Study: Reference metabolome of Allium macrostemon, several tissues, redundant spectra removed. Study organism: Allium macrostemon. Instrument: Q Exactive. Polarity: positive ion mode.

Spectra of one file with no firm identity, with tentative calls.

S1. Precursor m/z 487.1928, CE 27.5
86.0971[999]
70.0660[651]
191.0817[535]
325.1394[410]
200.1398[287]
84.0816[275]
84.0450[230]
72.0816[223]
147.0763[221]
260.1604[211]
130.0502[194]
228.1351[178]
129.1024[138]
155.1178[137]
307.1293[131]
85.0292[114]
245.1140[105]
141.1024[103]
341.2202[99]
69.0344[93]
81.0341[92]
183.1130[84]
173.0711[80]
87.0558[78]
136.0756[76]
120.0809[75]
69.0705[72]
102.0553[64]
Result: Precursor loses C6H10O5 to 325.1394, C6H12O6 to 307.1293. Fragments with one fitting formula: 155.1178 C8H15N2O+, 147.0763 C5H11N2O3+, 141.1024 C7H13N2O+, 136.0756 C8H10NO+, 130.0502 C5H8NO3+, 129.1024 C6H13N2O+, 120.0809 C8H10N+, 102.0553 C4H8NO2+, 87.0558 C3H7N2O+, 81.0341 C5H5O+.

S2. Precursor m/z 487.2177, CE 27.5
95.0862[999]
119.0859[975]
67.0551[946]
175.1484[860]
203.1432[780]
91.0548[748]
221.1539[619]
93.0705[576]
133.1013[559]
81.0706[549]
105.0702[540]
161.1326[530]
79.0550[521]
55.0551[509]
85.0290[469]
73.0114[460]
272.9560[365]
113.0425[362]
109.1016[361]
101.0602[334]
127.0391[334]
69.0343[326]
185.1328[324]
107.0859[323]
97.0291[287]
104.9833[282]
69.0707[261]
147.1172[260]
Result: Fragments with one fitting formula: 161.1326 C12H17+, 147.1172 C11H15+, 133.1013 C10H13+, 127.0391 C6H7O3+, 119.0859 C9H11+, 109.1016 C8H13+, 107.0859 C8H11+, 105.0702 C8H9+, 101.0602 C5H9O2+, 95.0862 C7H11+, 93.0705 C7H9+, 91.0548 C7H7+. Possible markers: 91.0548 (benzyl or tropylium).

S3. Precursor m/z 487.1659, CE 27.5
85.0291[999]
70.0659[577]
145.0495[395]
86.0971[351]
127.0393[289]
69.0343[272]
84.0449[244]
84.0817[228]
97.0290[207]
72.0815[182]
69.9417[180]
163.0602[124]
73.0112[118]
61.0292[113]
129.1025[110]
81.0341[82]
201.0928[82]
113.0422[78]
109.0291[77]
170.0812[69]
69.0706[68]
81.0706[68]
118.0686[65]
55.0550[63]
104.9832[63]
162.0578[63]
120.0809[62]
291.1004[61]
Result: Precursor loses C12H20O10 to 163.0602. Fragments with one fitting formula: 170.0812 C8H12NO3+, 163.0602 C6H11O5+, 145.0495 C6H9O4+, 129.1025 C6H13N2O+, 127.0393 C6H7O3+, 120.0809 C8H10N+, 97.0290 C5H5O2+, 84.0449 C4H6NO+, 81.0341 C5H5O+. Possible markers: 84.0449 (glutamate or glutamine fragment).

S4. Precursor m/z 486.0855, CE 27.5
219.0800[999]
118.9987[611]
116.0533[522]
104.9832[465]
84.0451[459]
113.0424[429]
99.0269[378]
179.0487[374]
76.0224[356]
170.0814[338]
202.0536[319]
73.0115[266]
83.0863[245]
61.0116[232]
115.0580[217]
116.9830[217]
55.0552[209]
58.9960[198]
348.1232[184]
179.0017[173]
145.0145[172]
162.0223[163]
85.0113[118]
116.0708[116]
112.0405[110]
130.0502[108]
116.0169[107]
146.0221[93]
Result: Fragments with one fitting formula: 170.0814 C8H12NO3+, 130.0502 C5H8NO3+, 116.0708 C5H10NO2+.

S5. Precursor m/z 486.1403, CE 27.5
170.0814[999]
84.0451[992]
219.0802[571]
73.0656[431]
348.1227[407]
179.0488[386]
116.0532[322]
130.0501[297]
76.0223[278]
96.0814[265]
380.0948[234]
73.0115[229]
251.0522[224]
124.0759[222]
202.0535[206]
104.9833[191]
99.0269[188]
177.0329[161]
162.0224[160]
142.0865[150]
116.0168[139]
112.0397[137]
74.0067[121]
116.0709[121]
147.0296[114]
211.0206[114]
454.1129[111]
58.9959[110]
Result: Fragments with one fitting formula: 170.0814 C8H12NO3+, 142.0865 C7H12NO2+, 130.0501 C5H8NO3+, 124.0759 C7H10NO+, 116.0709 C5H10NO2+, 112.0397 C5H6NO2+, 96.0814 C6H10N+.

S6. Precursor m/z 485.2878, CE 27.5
313.2738[999] C19H37O3+
57.0708[231] C4H9+
98.9848[212] H4O4P+
71.0864[175] C5H11+
155.0104[140] C3H8O5P+
85.1019[99] C6H13+
95.0860[88] C7H11+
81.0705[83] C6H9+
449.2668[64] C22H42O7P+ (loss of 2 H2O)
83.0862[59] C6H11+
69.0708[52] C5H9+
67.0551[51] C5H7+
109.1016[40] C8H13+
Result: Tentatively the lipid LPG 16:0 (C22H45O9P, [M+H]+).

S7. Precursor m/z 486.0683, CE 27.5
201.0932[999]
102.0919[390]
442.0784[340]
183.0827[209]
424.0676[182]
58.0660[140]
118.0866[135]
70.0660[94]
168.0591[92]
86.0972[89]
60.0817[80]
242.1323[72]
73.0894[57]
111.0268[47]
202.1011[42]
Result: Precursor loses CO2 to 442.0784. Fragments with one fitting formula: 118.0866 C5H12NO2+, 102.0919 C5H12NO+.

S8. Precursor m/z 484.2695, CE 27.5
392.2071[999] C21H30NO6+ (loss of C7H8)
105.0704[988] C8H9+
119.0858[710] C9H11+
131.0858[613] C10H11+
133.1015[607] C10H13+
173.1329[493] C13H17+
117.0703[476] C9H9+
91.0548[471] C7H7+
138.0183[444] C6H4NO3+
145.1014[387] C11H13+
143.0856[386] C11H11+
93.0706[385] C7H9+
79.0550[376] C6H7+
199.1484[374] C15H19+
157.1012[346] C12H13+
159.1169[312] C12H15+
204.0661[293] C11H10NO3+
206.1184[290] C12H16NO2+
169.1015[288] C13H13+
178.0501[277] C9H8NO3+
188.0556[274] C7H10NO5+
107.0861[272] C8H11+
374.1960[271] C21H28NO5+
95.0862[249] C7H11+
252.0864[248] C12H14NO5+
278.1016[241]
140.0345[236] C6H6NO3+
121.1016[230] C9H13+
Result: Ion C28H38NO6+, likely [M+H]+ of C28H37NO6; structure open.

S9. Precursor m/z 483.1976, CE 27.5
285.1236[999] C16H17N2O3+
267.1131[773]
303.1340[255] C16H19N2O4+
239.1182[242] C15H15N2O+
212.1081[143] C14H14NO+
196.0997[119] C13H12N2+•
86.0972[98] C5H12N+
70.0660[95] C4H8N+
224.0944[95]
160.0758[80] C10H10NO+
84.0815[73] C5H10N+
72.0815[70] C4H10N+
120.0812[66] C8H10N+
164.0708[60] C9H10NO2+
136.0757[56] C8H10NO+
185.0986[44]
211.1232[44] C14H15N2+
129.1027[41] C6H13N2O+
Result: Ion C22H31N2O10+, likely [M+H]+ of C22H30N2O10; structure open.

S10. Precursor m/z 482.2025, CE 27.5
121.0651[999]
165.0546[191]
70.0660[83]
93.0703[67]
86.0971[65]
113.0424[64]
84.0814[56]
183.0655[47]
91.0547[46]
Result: Tentative formulas, best first: C23H32NO10+ (62% of fragment height). If C23H32NO10+: main product ions: 183.0655 C9H11O4+, 165.0546 C9H9O3+, 121.0651 C8H9O+, 93.0703 C7H9+, 91.0547 C7H7+.

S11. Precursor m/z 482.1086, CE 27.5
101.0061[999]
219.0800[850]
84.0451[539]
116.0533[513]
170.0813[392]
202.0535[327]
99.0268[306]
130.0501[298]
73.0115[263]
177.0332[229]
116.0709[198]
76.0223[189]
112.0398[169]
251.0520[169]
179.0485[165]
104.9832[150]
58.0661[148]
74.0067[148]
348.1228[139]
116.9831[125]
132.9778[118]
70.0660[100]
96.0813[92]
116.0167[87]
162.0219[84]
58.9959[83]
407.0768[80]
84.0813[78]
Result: Fragments with one fitting formula: 170.0813 C8H12NO3+, 130.0501 C5H8NO3+, 116.0709 C5H10NO2+, 112.0398 C5H6NO2+, 96.0813 C6H10N+, 84.0813 C5H10N+.

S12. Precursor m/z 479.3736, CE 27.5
153.0547[999] C8H9O3+
57.0708[811] C4H9+
71.0863[792] C5H11+
125.0601[708] C7H9O2+
419.3537[600] C27H47O3+ (loss of C2H4O2)
89.0604[526]
85.1020[479] C6H13+
165.0910[322] C10H13O2+
151.0756[312] C9H11O2+
71.0499[254] C4H7O+
177.0914[241] C11H13O2+
69.0707[222] C5H9+
183.0660[163] C9H11O4+
191.1070[148] C12H15O2+
81.0707[128] C6H9+
93.0704[116] C7H9+
163.0757[105] C10H11O2+
83.0862[99] C6H11+
179.1067[98] C11H15O2+
131.0859[95] C10H11+
107.0859[84] C8H11+
461.3621[84] C29H49O4+ (loss of H2O)
279.1960[82] C17H27O3+
293.2117[82] C18H29O3+
307.2253[80]
95.0863[72] C7H11+
145.1014[72] C11H13+
115.0394[69] C5H7O3+
Result: Ion formula probably C29H51O5+.

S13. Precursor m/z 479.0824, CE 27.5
303.0501[999] C15H11O7+
229.0499[60] C13H9O4+
153.0184[57] C7H5O4+
137.0235[43] C7H5O3+
Result: Tentatively O=C(O)C1OC(Oc2cc(O)c3c(=O)cc(-c4ccc(O)c(O)c4)oc3c2O)C(O)C(O)C1O or a related isomer (C21H18O13, [M+H]+).

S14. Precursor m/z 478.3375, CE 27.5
316.2849[999] C18H38NO3+
478.3380[429] C24H48NO8+ precursor
242.2480[214] C15H32NO+
60.0453[178] C2H6NO+
85.0291[172] C4H5O2+
298.2743[135] C18H36NO2+
69.0344[114] C4H5O+
280.2636[99] C18H34NO+
97.0290[74] C5H5O2+
250.2538[58] C17H32N+
Result: Ion C24H48NO8+, likely [M+H]+ of C24H47NO8; structure open.

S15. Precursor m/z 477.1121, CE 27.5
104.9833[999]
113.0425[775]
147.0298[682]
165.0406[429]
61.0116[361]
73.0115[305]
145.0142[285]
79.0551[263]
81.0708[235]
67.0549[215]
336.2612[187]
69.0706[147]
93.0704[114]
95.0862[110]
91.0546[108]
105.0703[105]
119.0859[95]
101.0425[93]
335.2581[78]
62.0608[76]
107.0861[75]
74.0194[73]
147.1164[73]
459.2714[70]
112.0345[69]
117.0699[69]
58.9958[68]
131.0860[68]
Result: Fragments with one fitting formula: 165.0406 C6H5N4O2+, 131.0860 C10H11+, 119.0859 C9H11+, 117.0699 C9H9+, 107.0861 C8H11+, 105.0703 C8H9+, 93.0704 C7H9+, 91.0546 C7H7+.

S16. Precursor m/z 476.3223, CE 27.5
314.2691[999] C18H36NO3+
476.3223[561] C24H46NO8+ precursor
85.0291[188] C4H5O2+
60.0453[172] C2H6NO+
69.0344[118] C4H5O+
296.2591[96] C18H34NO2+
132.0656[77] C5H10NO3+
97.0290[71] C5H5O2+
240.2323[66] C15H30NO+
278.2481[46] C18H32NO+
69.0706[44] C5H9+
81.0342[42] C5H5O+
81.0706[42] C6H9+
67.0551[41] C5H7+
80.0502[41] C5H6N+
Result: Ion C24H46NO8+, likely [M+H]+ of C24H45NO8; structure open.

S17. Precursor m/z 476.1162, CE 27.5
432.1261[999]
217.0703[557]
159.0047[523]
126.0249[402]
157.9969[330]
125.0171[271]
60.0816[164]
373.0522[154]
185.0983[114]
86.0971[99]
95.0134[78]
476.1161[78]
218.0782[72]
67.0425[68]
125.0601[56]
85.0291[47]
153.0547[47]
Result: Precursor loses CO2 to 432.1261. Fragments with one fitting formula: 125.0601 C7H9O2+.

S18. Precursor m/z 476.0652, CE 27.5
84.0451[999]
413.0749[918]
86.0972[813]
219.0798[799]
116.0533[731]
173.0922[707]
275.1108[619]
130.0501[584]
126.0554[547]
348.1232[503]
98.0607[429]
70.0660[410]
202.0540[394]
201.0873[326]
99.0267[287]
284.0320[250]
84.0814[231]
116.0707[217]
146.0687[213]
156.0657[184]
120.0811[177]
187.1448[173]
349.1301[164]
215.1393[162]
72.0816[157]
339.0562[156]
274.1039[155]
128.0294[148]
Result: Fragments with one fitting formula: 173.0922 C7H13N2O3+, 156.0657 C7H10NO3+, 130.0501 C5H8NO3+, 126.0554 C6H8NO2+, 120.0811 C8H10N+, 116.0707 C5H10NO2+, 98.0607 C5H8NO+. Possible markers: 120.0811 (phenylalanine immonium).

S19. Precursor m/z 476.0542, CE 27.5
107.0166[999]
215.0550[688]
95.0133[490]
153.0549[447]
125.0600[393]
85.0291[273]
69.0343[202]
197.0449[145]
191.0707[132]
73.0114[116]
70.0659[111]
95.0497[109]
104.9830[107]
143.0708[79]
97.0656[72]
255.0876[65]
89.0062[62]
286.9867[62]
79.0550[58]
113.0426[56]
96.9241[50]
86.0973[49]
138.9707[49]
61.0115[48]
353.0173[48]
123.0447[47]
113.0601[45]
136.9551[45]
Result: Tentative formulas, best first: C20H20ClNNaO7S+ (71% of fragment height). Fragments with one fitting formula: 153.0549 C8H9O3+, 143.0708 C7H11O3+, 125.0600 C7H9O2+, 95.0497 C6H7O+, 95.0133 C5H3O2+.
